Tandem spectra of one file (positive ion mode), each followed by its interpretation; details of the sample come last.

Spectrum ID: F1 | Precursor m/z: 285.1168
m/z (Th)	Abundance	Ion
60.042	0.07
93.042	0.11
95.057	0.04
110.072	1.00	C5H8N3+
122.072	0.10	C6H8N3+
123.066	0.13	C5H7N4+
128.076	0.07
135.066	0.14
143.083	0.21
156.076	0.51	C6H10N3O2+
168.063	0.15	C8H10NO3+
229.078	0.13	C9H13N2O5+ (C2H4N2 lost)
239.111	0.36	C10H15N4O3+ (CH2O2 lost)
Result: Ion formula probably C11H17N4O5+. (p = 0.57). tR 313 s.
Structure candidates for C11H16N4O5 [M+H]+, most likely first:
- gamma-Glu-His, NC(CCC(=O)NC(Cc1cnc[nH]1)C(=O)O)C(=O)O 0.29
- Histidylglutamic acid, NC(Cc1c[nH]cn1)C(=O)NC(CCC(=O)O)C(=O)O 0.04
- not listed 0.67

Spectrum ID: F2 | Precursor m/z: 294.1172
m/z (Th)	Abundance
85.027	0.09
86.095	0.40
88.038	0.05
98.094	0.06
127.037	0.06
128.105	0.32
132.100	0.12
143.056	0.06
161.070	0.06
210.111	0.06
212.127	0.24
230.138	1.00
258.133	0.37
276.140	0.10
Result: Ion formula probably C11H20NO8+. tR 313 s.

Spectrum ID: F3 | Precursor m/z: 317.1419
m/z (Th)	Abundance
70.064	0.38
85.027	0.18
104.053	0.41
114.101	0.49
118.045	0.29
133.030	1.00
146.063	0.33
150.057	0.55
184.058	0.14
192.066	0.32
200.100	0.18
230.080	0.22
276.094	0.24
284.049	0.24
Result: Low-mass fragments fit 70.064 C4H8N+. Often a marker: 70.064 (proline immonium); isomers are possible. tR 313 s.

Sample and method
Study design: Metabolites in vinegar were profiled by UPLC-QTOF-MS.
Preparation in this study: UPLC-QTOF-MS of vinegar, positive mode.
Run type: pooled QC
Method: positive mode UPLC-QTOF
Title: Analysis of metabolites in vinegar using UPLC-Qtof-MS
MassIVE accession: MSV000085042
